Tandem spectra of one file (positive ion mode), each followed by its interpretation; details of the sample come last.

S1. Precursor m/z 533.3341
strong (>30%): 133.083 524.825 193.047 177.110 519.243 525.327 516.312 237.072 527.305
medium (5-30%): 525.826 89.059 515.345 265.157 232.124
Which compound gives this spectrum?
By mass alone: 89.059 C4H9O2+. Eluted at 3.5 min.

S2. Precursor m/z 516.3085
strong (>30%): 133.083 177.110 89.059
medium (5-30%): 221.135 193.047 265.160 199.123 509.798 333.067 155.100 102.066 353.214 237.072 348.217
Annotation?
By mass alone: 89.059 C4H9O2+. Eluted at 3.5 min.

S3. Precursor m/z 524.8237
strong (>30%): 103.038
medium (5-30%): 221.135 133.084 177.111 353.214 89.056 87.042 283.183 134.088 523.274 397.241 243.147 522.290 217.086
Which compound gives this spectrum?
By mass alone: 103.038 C4H7O3+, 87.042 C4H7O2+. Eluted at 3.5 min.

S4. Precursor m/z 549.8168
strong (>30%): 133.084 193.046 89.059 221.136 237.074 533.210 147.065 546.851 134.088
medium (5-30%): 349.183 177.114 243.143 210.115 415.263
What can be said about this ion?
By mass alone: 89.059 C4H9O2+. Eluted at 3.5 min.

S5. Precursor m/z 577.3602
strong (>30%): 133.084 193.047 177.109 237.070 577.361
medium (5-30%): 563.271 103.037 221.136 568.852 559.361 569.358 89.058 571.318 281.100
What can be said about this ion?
By mass alone: 103.037 C4H7O3+, 89.058 C4H9O2+. Eluted at 3.6 min.

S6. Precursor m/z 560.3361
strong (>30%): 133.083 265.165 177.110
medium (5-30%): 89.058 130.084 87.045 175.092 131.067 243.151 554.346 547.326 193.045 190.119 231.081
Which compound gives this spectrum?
By mass alone: 89.058 C4H9O2+, 87.045 C4H7O2+. Eluted at 3.6 min.

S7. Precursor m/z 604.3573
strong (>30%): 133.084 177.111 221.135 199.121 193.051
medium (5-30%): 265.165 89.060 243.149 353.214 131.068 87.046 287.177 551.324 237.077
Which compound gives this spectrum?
By mass alone: 89.060 C4H9O2+, 87.046 C4H7O2+. Eluted at 3.6 min.

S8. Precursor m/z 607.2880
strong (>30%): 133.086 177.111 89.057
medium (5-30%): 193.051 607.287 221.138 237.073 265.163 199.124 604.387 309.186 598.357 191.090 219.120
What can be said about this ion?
C28H47O14+; most likely C28H46O14 as [M+H]+. No structure assigned. Likely class: Benzene and substituted derivatives. A better scan would help confirm this. Estimated probability 0.82. Eluted at 3.6 min.
Structure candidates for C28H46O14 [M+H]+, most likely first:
  O=C(OCCOCCOCCOCCOCCO)c1ccc(C(=O)OCCOCCOCCOCCOCCO)cc1 0.30
  O=C(OCCOCCOCCOCCOCCO)c1ccccc1C(=O)OCCOCCOCCOCCOCCO (in silico) 0.03
  something else 0.67
Annotated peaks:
  309.186: C21H25O2+
  265.163: C12H25O6+
  237.073: C12H13O5+
  221.138: C10H21O5+
  219.120: C10H19O5+
  193.051: C10H9O4+
  191.090: C8H15O5+
  177.111: C8H17O4+
  133.086: C6H13O3+

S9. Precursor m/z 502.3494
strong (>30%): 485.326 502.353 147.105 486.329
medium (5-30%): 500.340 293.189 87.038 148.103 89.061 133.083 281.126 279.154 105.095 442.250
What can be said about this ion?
Mass differences fit NH3 to 485.326. By mass alone: 89.061 C4H9O2+. Eluted at 3.6 min.

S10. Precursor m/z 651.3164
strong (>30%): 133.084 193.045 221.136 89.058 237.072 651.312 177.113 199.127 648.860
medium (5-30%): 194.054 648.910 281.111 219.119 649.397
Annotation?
Tentative composition C30H51O15+. This ion alone may not settle the call. Eluted at 3.7 min.

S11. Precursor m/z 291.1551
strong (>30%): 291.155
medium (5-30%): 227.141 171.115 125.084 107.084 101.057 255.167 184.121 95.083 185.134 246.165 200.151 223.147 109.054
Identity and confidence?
Tentative composition C17H23O4+. A better scan would help confirm this. Eluted at 3.7 min.

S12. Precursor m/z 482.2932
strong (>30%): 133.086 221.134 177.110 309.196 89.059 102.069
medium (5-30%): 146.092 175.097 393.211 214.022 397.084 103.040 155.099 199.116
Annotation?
By mass alone: 89.059 C4H9O2+. Eluted at 3.8 min.

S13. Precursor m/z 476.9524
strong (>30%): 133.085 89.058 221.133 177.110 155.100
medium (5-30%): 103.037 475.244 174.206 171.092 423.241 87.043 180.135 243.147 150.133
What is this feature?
By mass alone: 103.037 C4H7O3+, 89.058 C4H9O2+, 87.043 C4H7O2+. Eluted at 3.8 min.

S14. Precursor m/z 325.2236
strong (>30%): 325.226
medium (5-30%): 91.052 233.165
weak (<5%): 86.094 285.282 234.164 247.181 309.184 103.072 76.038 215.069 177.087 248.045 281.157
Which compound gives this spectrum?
Tentative composition C21H29N2O+. A better scan would help confirm this. Eluted at 3.8 min.

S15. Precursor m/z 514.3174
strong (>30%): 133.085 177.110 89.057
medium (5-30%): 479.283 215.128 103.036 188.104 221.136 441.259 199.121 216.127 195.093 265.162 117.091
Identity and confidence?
Tentative composition C23H48NO11+. A better scan would help confirm this. Estimated probability 0.77. Eluted at 3.8 min.
Structure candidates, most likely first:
  C#CCOCCOCCOCCOCCOCCOCCOCCOCCOCCOCCO as [M+NH4]+ 0.15
  CC(C)(C)OC(=O)NCCOCCOCCOCCOCCOCCOCCOCCOCCO as [M+H]+ 0.03
  something else 0.82
Annotated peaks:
  479.283: C23H43O10+ (H2O + NH3 lost)
  265.162: C12H25O6+
  221.136: C10H21O5+
  215.128: C11H19O4+
  177.110: C8H17O4+
  133.085: C6H13O3+
  117.091: C6H13O2+

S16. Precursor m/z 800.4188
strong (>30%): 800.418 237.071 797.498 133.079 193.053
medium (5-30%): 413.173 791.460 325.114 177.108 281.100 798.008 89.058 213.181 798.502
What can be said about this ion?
By mass alone: 89.058 C4H9O2+. Eluted at 3.8 min.

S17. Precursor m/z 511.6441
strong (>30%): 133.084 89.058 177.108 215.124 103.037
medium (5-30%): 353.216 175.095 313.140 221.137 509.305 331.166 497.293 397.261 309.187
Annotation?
By mass alone: 89.058 C4H9O2+. Eluted at 3.8 min.

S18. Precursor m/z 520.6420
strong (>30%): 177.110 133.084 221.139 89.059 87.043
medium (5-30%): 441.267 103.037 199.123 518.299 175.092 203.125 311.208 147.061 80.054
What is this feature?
By mass alone: 103.037 C4H7O3+, 89.059 C4H9O2+, 87.043 C4H7O2+. Eluted at 3.8 min.

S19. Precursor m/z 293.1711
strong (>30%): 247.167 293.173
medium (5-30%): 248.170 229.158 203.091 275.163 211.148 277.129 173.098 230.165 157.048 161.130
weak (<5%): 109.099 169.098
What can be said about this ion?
C17H25O4+; most likely C17H24O4 as [M+H]+. No structure assigned. A better scan would help confirm this. Estimated probability 0.76. Eluted at 3.8 min.
Annotated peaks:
  293.173: C17H25O4+ precursor
  275.163: C17H23O3+ (H2O lost)
  247.167: C16H23O2+ (CH2O2 lost)
  229.158: C16H21O+ (CH2O2 + H2O lost)
  211.148: C16H19+ (CH6O4 lost)
  157.048: C7H9O4+ (C10H16 lost)

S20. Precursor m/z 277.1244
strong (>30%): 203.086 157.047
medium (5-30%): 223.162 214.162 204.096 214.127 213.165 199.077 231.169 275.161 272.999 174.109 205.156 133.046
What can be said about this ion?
Tentative composition C12H21O7+. A better scan would help confirm this. Some main peaks are unassigned, so the spectrum may be mixed. Eluted at 3.9 min.

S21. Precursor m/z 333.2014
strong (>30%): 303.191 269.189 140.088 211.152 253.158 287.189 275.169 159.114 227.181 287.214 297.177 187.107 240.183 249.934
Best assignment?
Tentative composition C20H29O4+. A better scan would help confirm this. Some main peaks are unassigned, so the spectrum may be mixed. Eluted at 3.9 min.

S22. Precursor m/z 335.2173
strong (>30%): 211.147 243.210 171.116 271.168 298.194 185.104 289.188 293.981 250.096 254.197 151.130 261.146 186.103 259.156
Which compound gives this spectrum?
No annotation. Eluted at 3.9 min.

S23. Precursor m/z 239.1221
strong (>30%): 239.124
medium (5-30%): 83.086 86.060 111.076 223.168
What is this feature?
Tentative composition C11H20NaO4+. This ion alone may not settle the call. Eluted at 3.9 min.

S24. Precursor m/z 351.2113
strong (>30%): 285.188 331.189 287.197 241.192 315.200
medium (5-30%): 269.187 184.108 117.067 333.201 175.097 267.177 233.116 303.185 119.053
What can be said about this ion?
Mass differences fit H2O to 333.201, CH2O2 + H2O to 287.197. Eluted at 3.9 min.

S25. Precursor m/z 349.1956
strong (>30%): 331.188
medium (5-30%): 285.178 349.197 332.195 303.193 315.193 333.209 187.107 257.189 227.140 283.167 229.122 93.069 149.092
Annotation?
Mass differences fit CH2O2 to 303.193, CH2O2 + H2O to 285.178. Formula candidates: C15H29N2O7+ (75% of fragment height). If right, neutral C15H28N2O7, [M+H]+. Under C15H29N2O7+: fragment formulas: 331.188 C15H27N2O6+, 303.193 C14H27N2O5+, 285.178 C14H25N2O4+, 283.167 C14H23N2O4+, 227.140 C11H19N2O3+, 187.107 C8H15N2O3+, 149.092 C5H13N2O3+, 93.069 C7H9+. Eluted at 4.0 min.

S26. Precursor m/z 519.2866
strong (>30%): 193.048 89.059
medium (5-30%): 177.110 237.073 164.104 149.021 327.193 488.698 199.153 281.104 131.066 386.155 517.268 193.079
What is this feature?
By mass alone: 89.059 C4H9O2+. Eluted at 4.0 min.

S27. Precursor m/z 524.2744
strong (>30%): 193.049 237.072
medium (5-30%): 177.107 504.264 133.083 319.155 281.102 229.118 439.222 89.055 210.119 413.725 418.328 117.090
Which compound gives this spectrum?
Tentative composition C20H46NO12S+. The call may need more than this one scan. Estimated probability 0.58. Eluted at 4.0 min.
Annotated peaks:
  193.049: C10H9O4+
  117.090: C6H13O2+

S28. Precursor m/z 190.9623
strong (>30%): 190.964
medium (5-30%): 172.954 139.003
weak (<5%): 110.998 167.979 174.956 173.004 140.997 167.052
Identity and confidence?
Reads as inorganic or metal-containing ion. Estimated probability 0.80. Eluted at 4.0 min.

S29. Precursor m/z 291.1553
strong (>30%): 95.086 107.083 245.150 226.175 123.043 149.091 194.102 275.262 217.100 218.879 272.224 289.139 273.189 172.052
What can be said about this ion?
Tentative composition C17H23O4+. A better scan would help confirm this. Some main peaks are unassigned, so the spectrum may be mixed. Eluted at 4.1 min.

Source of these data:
Organism or sample type: Homo sapiens
Mass spectrometer: maXis
Preparation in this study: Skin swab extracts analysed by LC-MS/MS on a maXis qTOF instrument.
Sample: material: skin swab extract
Data set: skin swabs
Repository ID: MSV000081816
